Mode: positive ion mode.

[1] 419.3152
57.0706 (50) = C4H9+, 71.0861 (100) = C5H11+, 85.1018 (57) = C6H13+, 149.0234 (95) = C8H5O3+, 219.8701 (32), 235.0863 (5), 301.0949 (5), 309.1244 (5)
Call: Ion C26H43O4+, likely [M+H]+ of C26H42O4; structure open. Likely class: Benzene and substituted derivatives. RT = 2.3 min.
Ranked candidates for C26H42O4 [M+H]+: Diisononyl phthalate, CC(C)CCCCCCOC(=O)c1ccccc1C(=O)OCCCCCCC(C)C (0.30) | Bis(3,5,5-trimethylhexyl) phthalate, CC(CCOC(=O)c1ccccc1C(=O)OCCC(C)CC(C)(C)C)CC(C)(C)C (0.05) | bis(2,4-dimethylheptyl) benzene-1,2-dicarboxylate, CCCC(C)CC(C)COC(=O)c1ccccc1C(=O)OCC(C)CC(C)CCC (0.03) | something else (0.62)

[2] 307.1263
69.0342 (5) = C4H5O+, 97.0290 (7) = C5H5O2+, 120.0814 (8) = C8H10N+, 137.0593 (5) = C8H9O2+, 138.0535 (5) = C5H9NNaO2+, 146.0970 (7) = C10H12N+, 150.0542 (5), 194.0425 (100) = C7H9NNaO4+, 220.0400 (22), 243.0649 (5), 261.1229 (6), 271.1074 (4), 289.0702 (7), 307.1272 (80) = precursor
Call: Ion formula probably C13H20N2NaO5+. RT = 2.3 min

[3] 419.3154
57.0706 (47) = C4H9+, 71.0861 (100) = C5H11+, 85.1016 (55) = C6H13+, 149.0234 (89) = C8H5O3+, 199.9146 (4), 221.8731 (19), 274.1072 (5), 303.0646 (4), 387.0964 (4)
Call: Ion C26H43O4+, likely [M+H]+ of C26H42O4; structure open. Likely class: Benzene and substituted derivatives. RT = 2.4 min.
Ranked candidates for C26H42O4 [M+H]+: Diisononyl phthalate, CC(C)CCCCCCOC(=O)c1ccccc1C(=O)OCCCCCCC(C)C (0.30) | Bis(3,5,5-trimethylhexyl) phthalate, CC(CCOC(=O)c1ccccc1C(=O)OCCC(C)CC(C)(C)C)CC(C)(C)C (0.05) | bis(2,4-dimethylheptyl) benzene-1,2-dicarboxylate, CCCC(C)CC(C)COC(=O)c1ccccc1C(=O)OCC(C)CC(C)CCC (0.03) | something else (0.62)

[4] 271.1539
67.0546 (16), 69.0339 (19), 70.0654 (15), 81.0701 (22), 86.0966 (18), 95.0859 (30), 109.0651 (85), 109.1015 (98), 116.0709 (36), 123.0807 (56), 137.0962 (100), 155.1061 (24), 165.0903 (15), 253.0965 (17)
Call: Neutral losses: C6H10O5 to 109.1015. Small ions: 137.0962 C9H13O+, 123.0807 C8H11O+, 109.1015 C8H13+, 109.0651 C7H9O+, 95.0859 C7H11+, 86.0966 C5H12N+, 81.0701 C6H9+, 70.0654 C4H8N+, 69.0339 C4H5O+, 67.0546 C5H7+. Often a marker: 86.0966 (leucine or isoleucine immonium), 70.0654 (proline immonium); isomers are possible. RT = 2.4 min

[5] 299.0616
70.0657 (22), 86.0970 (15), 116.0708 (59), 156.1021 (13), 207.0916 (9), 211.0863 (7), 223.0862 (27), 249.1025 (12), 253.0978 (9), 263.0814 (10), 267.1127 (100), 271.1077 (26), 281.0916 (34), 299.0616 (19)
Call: Small ions: 86.0970 C5H12N+, 70.0657 C4H8N+. Often a marker: 86.0970 (leucine or isoleucine immonium), 70.0657 (proline immonium); isomers are possible. RT = 2.4 min

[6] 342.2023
69.0705 (4) = C5H9+, 72.0814 (44) = C4H10N+, 84.0449 (14) = C4H6NO+, 86.0969 (100) = C5H12N+, 114.0553 (2), 118.0864 (5) = C5H12NO2+, 132.1020 (49) = C6H14NO2+, 138.0914 (5) = C8H12NO+, 140.0707 (8) = C7H10NO2+, 155.1181 (3), 183.1128 (46) = C9H15N2O2+, 197.1291 (3), 211.0713 (9) = C9H11N2O4+, 279.1342 (7) = C14H19N2O4+ (C2H9NO lost)
Call: Ion C16H28N3O5+, likely [M+H]+ of C16H27N3O5; structure open. Likely class: Carboxylic acids and derivatives. RT = 2.3 min.
Ranked candidates for C16H27N3O5 [M+H]+: CC(C)CC(NC(=O)C(NC(=O)C1CCC(=O)N1)C(C)C)C(=O)O (in silico) (0.09) | CCC(C)C(NC(=O)C(NC(=O)C1CCC(=O)N1)C(C)C)C(=O)O (in silico) (0.04) | something else (0.87)

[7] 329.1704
86.0968 (24) = C5H12N+, 124.0761 (9) = C7H10NO+, 126.0550 (13) = C6H8NO2+, 152.0706 (100) = C8H10NO2+, 154.0862 (26) = C8H12NO2+, 170.0812 (33) = C8H12NO3+, 180.0657 (32) = C9H10NO3+, 194.1177 (6) = C11H16NO2+, 197.0922 (40) = C9H13N2O3+, 198.0758 (51) = C9H12NO4+, 265.0966 (6), 283.1078 (36), 293.0906 (6), 311.1025 (23)
Call: Ion C15H25N2O6+, likely [M+H]+ of C15H24N2O6; structure open. Likely class: Carboxylic acids and derivatives. RT = 2.5 min

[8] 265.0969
185.0708 (1) = C11H9N2O+ (C5H4O lost), 206.0838 (17) = C14H10N2+•, 207.0916 (4) = C14H11N2+ (C2H2O2 lost), 219.0916 (2) = C15H11N2+ (CH2O2 lost), 235.0864 (2) = C15H11N2O+ (CH2O lost), 247.0863 (13) = C16H11N2O+ (H2O lost), 248.0941 (1), 265.0968 (100) = precursor
Call: [M+H]+ of C16H12N2O2, probably Perlolyrine, OCc1ccc(-c2nccc3c2[nH]c2ccccc23)o1. RT = 2.5 min.
Ranked candidates for C16H12N2O2 [M+H]+: Perlolyrine, OCc1ccc(-c2nccc3c2[nH]c2ccccc23)o1 (0.73) | something else (0.27)

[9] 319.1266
57.0706 (9) = C4H9+, 74.0970 (93) = C4H12N+, 86.0971 (8) = C5H12N+, 91.0544 (4) = C7H7+, 105.0692 (4) = C8H9+, 120.0809 (14) = C8H10N+, 144.0422 (7) = C7H7NNaO+, 144.0660 (4) = C6H10NO3+, 188.0318 (33) = C8H7NNaO3+, 206.0422 (90) = C8H9NNaO4+, 273.1221 (11) = C13H18N2NaO3+ (CH2O2 lost), 273.1582 (6), 301.1172 (9) = C14H18N2NaO4+ (H2O lost), 319.1273 (100) = precursor
Call: Ion formula probably C14H20N2NaO5+. Another ion of the same compound would help confirm this. RT = 2.4 min

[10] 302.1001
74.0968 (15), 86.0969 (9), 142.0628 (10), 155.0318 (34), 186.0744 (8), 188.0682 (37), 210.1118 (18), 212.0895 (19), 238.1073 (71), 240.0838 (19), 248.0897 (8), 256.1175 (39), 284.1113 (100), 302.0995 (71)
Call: The ion is C14H17NNaO5+. Another ion of the same compound would help confirm this. RT = 2.3 min

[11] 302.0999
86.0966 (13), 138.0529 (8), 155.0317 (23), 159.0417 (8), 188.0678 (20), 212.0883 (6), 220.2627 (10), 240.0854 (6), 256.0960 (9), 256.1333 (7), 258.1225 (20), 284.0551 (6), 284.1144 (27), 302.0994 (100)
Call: Ion formula probably C14H17NNaO5+. RT = 2.4 min

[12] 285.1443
69.0705 (24) = C5H9+, 70.0657 (16) = C4H8N+, 86.0969 (78) = C5H12N+, 98.0605 (20) = C5H8NO+, 116.0709 (36) = C5H10NO2+, 126.0551 (89) = C6H8NO2+, 144.0655 (52) = C6H10NO3+, 154.0499 (83) = C7H8NO3+, 171.0763 (57) = C7H11N2O3+, 223.0864 (31), 223.1155 (14), 239.1393 (59) = C12H19N2O3+ (CH2O2 lost), 249.1028 (9), 267.1127 (100)
Call: Ion formula probably C13H21N2O5+. RT = 2.3 min.
Ranked candidates for C13H20N2O5 [M+H]+: CCC(C)C(NC(=O)CCN1C(=O)CCC1=O)C(=O)O (0.06) | CCC(C)C(NC(=O)C(C)N1C(=O)CCC1=O)C(=O)O (0.04) | something else (0.90)

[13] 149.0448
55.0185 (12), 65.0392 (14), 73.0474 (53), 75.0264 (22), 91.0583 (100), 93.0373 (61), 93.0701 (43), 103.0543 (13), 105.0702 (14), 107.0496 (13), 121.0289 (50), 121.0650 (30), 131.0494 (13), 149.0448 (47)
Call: No confident match or formula. RT = 2.5 min

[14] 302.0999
72.0813 (27) = C4H10N+, 86.0966 (13) = C5H12N+, 130.0652 (16) = C9H8N+, 146.0599 (18) = C9H8NO+, 155.0316 (26) = C5H8NaO4+, 157.0755 (18), 157.0970 (24), 158.0596 (13) = C10H8NO+, 175.0865 (21), 188.0686 (40) = C9H11NNaO2+, 229.1333 (15), 256.1421 (14), 284.1415 (27), 302.0993 (100) = precursor
Call: Ion formula probably C14H17NNaO5+. This scan alone may not settle the call. RT = 2.5 min

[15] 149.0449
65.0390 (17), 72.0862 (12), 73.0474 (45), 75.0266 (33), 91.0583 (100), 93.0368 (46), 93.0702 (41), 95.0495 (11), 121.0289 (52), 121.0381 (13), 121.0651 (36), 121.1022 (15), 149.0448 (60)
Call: Small ions: 95.0495 C6H7O+. RT = 2.3 min

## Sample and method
Organisms in the study include: Botrytis cinerea, Bacillus subtilis
Instrument: Q Exactive HF
Preparation in this study: Cell pellets extracted with 80% methanol; supernatants extracted with ethyl acetate; dried. UHPLC C18 (Kinetex 50x1 mm), 5 min water/acetonitrile formic acid gradient, Q Exactive HF, positive HESI, DDA.
Sample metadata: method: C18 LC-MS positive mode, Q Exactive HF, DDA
Title: Botrytis-Bacillus - Interaction
MassIVE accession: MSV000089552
